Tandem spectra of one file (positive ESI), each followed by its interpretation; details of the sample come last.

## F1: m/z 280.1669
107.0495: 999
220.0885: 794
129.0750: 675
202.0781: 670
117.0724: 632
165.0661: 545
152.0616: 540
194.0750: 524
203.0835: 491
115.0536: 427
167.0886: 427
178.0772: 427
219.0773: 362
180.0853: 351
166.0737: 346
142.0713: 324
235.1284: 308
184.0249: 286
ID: [M+H]+ of C19H21NO; best candidate, uncertain: Doxepin, CN(C)CCC=C1c2ccccc2COc2ccccc21. Much of the strong signal is not assigned to this ion. Elutes at 4.0 min.

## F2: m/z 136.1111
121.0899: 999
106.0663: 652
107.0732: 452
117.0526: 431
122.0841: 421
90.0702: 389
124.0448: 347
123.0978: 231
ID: Best ion formula, uncertain: C9H14N+. Estimated probability 0.71. Elutes at 8.9 min.
Fragment ions: m/z 106.0663 C7H8N+ loss of C2H6

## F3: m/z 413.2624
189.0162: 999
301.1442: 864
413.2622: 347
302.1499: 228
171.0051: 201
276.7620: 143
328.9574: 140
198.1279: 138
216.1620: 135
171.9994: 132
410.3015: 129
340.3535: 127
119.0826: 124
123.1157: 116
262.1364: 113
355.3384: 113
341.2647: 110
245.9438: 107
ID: [M+Na]+ of C24H38O4; a weak lead is Diisooctyl phthalate, CC(C)CCCCCOC(=O)c1ccccc1C(=O)OCCCCCC(C)C or something close to it. Much of the strong signal is not assigned to this ion. Elutes at 8.0 min.

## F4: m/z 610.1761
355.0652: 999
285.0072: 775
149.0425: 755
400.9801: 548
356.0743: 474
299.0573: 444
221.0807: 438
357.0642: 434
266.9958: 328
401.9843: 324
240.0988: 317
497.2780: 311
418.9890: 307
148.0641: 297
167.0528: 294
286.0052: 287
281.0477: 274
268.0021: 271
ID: Best ion formula, uncertain: C27H32NO15+. This scan alone may not settle the call. Estimated probability 0.78. Elutes at 8.5 min.
Fragment ions: m/z 357.0642 C11H17O13+; m/z 356.0743 C18H14NO7+; m/z 355.0652 C15H15O10+; m/z 286.0052 C6H8NO12+; m/z 285.0072 C7H9O12+; m/z 281.0477 C9H13O10+; m/z 266.9958 C7H7O11+; m/z 221.0807 C12H13O4+; m/z 167.0528 C5H11O6+; m/z 149.0425 C5H9O5+

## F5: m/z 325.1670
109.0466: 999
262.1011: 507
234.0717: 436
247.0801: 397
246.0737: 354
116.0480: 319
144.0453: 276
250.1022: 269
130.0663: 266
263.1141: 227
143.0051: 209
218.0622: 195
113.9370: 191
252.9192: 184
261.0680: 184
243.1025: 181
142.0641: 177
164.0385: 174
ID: Best ion formula, uncertain: C20H22FN2O+. Much of the strong signal is not assigned to this ion. Elutes at 3.9 min.

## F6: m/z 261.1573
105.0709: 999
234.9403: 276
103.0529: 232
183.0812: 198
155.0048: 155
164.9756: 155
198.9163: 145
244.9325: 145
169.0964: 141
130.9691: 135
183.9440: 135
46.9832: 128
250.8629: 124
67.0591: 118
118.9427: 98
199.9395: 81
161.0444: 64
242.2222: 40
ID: C15H21N2O2+; most likely C15H20N2O2 as [M+H]+. No structure assigned. Estimated probability 0.70. Elutes at 2.9 min.
Fragment ions: m/z 183.0812 C13H11O+ loss of C2H10N2O; m/z 169.0964 C8H13N2O2+ loss of C7H8; m/z 105.0709 C8H9+ loss of C7H12N2O2; m/z 103.0529 C8H7+ loss of C7H14N2O2
Possible structures for C15H20N2O2 [M+H]+ (probability): fenspiride, OC1=NCC2(CCN(CCc3ccccc3)CC2)O1 (0.33); something else (0.67)

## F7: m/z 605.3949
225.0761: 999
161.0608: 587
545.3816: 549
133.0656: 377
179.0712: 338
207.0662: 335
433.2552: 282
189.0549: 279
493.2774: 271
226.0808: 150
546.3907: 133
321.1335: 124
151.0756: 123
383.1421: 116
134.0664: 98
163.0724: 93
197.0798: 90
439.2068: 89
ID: Best ion formula, uncertain: C33H58NaO8+. Estimated probability 0.67. Elutes at 8.4 min.
Fragment ions: m/z 493.2774 C25H42NaO8+ loss of C8H16; m/z 433.2552 C23H38NaO6+ loss of C10H20O2; m/z 225.0761 C11H13O5+; m/z 207.0662 C11H11O4+; m/z 189.0549 C11H9O3+; m/z 179.0712 C10H11O3+; m/z 163.0724 C8H12NaO2+; m/z 161.0608 C10H9O2+; m/z 151.0756 C9H11O2+; m/z 133.0656 C9H9O+

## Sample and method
Acquired on: maXis
Sample metadata: dose: 10 µM; run type: standard; extract: methanol
Title: NIH Pharmacologically Active Library
MassIVE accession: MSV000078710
